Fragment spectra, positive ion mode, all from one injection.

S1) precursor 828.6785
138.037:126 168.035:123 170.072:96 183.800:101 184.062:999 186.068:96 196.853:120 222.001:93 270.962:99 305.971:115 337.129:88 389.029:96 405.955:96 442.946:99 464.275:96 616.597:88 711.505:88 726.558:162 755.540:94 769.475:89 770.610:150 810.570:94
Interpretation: Tentative composition C48H95NO7P+. A better scan would help confirm this. Eluted at 8.8 min.
Assigned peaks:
  770.610 = C44H85NO7P+ (loss of C4H10)
  726.558 = C42H79O7P+•
  464.275 = C22H43NO7P+
  184.062 = C8H10NO4+

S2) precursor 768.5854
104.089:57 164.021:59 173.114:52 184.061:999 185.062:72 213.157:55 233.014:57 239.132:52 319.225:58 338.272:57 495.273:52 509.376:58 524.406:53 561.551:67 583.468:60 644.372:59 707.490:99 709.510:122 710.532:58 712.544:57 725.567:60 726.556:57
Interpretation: Tentative composition C44H83NO7P+. A better scan would help confirm this. Eluted at 8.9 min.
Assigned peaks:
  583.468 = C31H68O7P+
  524.406 = C27H59NO6P+
  509.376 = C30H54O4P+
  319.225 = C20H31O3+
  184.061 = C8H10NO4+

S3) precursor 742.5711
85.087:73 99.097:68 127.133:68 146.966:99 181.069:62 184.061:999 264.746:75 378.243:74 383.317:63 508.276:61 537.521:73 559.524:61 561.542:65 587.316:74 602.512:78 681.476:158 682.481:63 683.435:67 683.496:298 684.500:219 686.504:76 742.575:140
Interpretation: Tentative composition C42H81NO7P+. A better scan would help confirm this. Eluted at 9.0 min.
Assigned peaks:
  742.575 = C42H81NO7P+ precursor
  684.500 = C38H71NO7P+ (loss of C4H10)
  602.512 = C38H68NO4+
  561.542 = C41H69+
  537.521 = C35H69O3+
  383.317 = C23H43O4+
  378.243 = C25H32NO2+
  184.061 = C8H10NO4+

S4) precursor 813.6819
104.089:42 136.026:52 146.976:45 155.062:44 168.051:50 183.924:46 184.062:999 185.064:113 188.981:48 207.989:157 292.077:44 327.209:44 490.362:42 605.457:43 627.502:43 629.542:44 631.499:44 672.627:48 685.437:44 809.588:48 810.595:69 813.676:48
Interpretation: Tentative composition C47H94N2O6P+. A better scan would help confirm this. Eluted at 9.1 min.
Assigned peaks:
  813.676 = C47H94N2O6P+ precursor
  672.627 = C44H82NO3+

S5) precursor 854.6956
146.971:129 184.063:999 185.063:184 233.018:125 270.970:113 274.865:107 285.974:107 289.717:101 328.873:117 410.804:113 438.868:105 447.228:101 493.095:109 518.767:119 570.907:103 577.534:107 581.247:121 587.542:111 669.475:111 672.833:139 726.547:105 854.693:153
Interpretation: Tentative composition C50H97NO7P+. A better scan would help confirm this. Some main peaks are unassigned, so the spectrum may be mixed. Eluted at 9.2 min.

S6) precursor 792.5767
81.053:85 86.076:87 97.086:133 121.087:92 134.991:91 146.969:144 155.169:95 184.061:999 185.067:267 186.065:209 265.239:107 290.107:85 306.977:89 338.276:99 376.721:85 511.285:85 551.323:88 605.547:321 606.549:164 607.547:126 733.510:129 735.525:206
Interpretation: No annotation. Eluted at 9.2 min.

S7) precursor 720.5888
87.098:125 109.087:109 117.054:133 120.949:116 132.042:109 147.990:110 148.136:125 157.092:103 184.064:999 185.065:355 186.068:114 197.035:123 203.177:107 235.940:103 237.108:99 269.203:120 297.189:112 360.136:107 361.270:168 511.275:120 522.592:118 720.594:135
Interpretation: Ion formula C40H83NO7P+; adduct and structure open. A better scan would help confirm this. Eluted at 9.4 min.

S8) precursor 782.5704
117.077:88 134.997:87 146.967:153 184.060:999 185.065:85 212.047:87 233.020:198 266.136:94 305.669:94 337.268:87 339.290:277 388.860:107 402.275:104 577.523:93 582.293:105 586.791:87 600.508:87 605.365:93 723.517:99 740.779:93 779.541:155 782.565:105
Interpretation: Tentatively the lipid PS O-38:3 (C44H82NO9P, [M+H-H2O]+). Eluted at 9.5 min.
Assigned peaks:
  782.565 = C44H81NO8P+ precursor
  600.508 = C35H71NO4P+
  402.275 = C21H41NO4P+
  339.290 = C21H39O3+
  233.020 = C8H10O6P+
  212.047 = C9H11NO3P+
  184.060 = C8H10NO4+

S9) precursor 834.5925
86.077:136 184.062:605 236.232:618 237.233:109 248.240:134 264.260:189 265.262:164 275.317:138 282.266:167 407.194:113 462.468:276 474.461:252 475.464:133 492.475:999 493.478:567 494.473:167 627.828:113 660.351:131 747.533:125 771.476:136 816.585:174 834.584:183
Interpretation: Likely the lipid Hex2Cer 32:1;O2 (C44H83NO13, [M+H]+). Eluted at 9.6 min.

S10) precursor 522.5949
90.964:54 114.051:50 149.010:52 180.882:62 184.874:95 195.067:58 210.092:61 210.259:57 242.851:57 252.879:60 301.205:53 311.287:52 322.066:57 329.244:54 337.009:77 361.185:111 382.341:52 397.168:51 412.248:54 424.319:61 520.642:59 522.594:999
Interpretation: Tentative composition C36H76N+. A better scan would help confirm this. Eluted at 9.7 min.

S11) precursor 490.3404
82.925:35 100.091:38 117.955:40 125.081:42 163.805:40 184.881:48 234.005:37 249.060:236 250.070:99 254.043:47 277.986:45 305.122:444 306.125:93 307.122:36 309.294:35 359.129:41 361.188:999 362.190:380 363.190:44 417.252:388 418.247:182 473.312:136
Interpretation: Tentative composition C31H44N3O2+. A better scan would help confirm this. Eluted at 9.7 min.

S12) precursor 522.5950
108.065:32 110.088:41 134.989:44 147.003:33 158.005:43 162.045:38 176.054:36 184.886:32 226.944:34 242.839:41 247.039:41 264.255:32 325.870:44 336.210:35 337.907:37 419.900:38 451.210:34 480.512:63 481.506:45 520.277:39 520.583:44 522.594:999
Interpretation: Tentative composition C36H76N+. Eluted at 10.2 min.

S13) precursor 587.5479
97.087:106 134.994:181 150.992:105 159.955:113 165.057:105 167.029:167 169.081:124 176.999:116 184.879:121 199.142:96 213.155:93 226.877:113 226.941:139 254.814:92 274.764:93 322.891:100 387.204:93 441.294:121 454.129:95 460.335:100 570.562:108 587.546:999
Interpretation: Tentative composition C36H72N2NaO2+. Another ion of the same compound would help confirm this. Some main peaks are unassigned, so the spectrum may be mixed. Eluted at 10.3 min.

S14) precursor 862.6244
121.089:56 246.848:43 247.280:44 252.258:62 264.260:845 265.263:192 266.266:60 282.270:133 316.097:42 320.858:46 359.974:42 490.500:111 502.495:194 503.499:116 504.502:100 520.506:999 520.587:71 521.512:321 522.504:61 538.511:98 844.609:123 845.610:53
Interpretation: Likely formula C46H87NO13 ([M+H]+, ion C46H88NO13+). Eluted at 10.4 min.

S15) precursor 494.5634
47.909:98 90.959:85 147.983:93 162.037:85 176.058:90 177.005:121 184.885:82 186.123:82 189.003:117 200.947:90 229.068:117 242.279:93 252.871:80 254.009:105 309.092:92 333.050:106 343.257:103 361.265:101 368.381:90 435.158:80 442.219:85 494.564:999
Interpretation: Tentative composition C34H72N+. A better scan would help confirm this. Eluted at 10.5 min.

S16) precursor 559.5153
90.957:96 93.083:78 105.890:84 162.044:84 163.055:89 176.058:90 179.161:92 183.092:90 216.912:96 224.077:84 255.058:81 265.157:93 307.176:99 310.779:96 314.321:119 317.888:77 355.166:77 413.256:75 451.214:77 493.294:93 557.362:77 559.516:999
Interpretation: Tentative composition C34H68N2NaO2+. Another ion of the same compound would help confirm this. Eluted at 10.5 min.

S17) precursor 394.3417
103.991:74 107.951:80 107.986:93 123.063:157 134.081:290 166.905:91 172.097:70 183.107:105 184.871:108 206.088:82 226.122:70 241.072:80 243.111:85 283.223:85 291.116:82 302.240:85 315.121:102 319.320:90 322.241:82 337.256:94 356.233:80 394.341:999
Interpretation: Unassigned. Eluted at 10.5 min.

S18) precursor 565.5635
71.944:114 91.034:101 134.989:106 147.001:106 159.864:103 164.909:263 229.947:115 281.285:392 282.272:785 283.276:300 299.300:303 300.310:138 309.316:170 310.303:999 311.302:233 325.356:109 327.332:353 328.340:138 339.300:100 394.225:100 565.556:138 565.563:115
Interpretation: Tentative composition C36H73N2O2+. A better scan would help confirm this. Some main peaks are unassigned, so the spectrum may be mixed. Eluted at 10.5 min.

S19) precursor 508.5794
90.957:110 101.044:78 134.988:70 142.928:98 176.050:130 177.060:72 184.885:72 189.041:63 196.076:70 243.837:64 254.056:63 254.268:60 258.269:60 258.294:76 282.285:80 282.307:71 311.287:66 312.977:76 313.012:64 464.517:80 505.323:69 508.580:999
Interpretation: Tentative composition C35H74N+. A better scan would help confirm this. Eluted at 10.6 min.

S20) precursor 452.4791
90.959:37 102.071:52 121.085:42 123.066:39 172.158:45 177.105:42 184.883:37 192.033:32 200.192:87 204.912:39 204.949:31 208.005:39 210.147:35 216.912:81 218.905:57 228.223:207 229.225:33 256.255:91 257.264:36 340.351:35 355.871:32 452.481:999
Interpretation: Tentative composition C30H62NO+. A better scan would help confirm this. Eluted at 10.7 min.

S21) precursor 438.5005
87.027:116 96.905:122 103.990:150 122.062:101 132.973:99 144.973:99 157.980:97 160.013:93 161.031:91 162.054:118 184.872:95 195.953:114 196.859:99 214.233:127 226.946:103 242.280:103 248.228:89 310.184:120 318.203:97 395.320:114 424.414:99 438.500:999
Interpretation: Tentative composition C30H64N+. A better scan would help confirm this. Some main peaks are unassigned, so the spectrum may be mixed. Eluted at 10.8 min.

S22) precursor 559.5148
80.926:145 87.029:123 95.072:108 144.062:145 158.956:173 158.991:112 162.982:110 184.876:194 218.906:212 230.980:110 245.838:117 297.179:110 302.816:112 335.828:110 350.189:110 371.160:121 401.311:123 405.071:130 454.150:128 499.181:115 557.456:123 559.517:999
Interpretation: Tentative composition C34H68N2NaO2+. Another ion of the same compound would help confirm this. Some main peaks are unassigned, so the spectrum may be mixed. Eluted at 11.1 min.

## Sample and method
Species: Homo sapiens
MS platform: maXis
Preparation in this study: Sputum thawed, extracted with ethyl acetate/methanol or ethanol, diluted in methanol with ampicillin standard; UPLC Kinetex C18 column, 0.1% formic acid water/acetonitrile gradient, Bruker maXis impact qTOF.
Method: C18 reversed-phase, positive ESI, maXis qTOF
Material: sputum
Data set: Cross Sectional CF Sputum Samples
Accession: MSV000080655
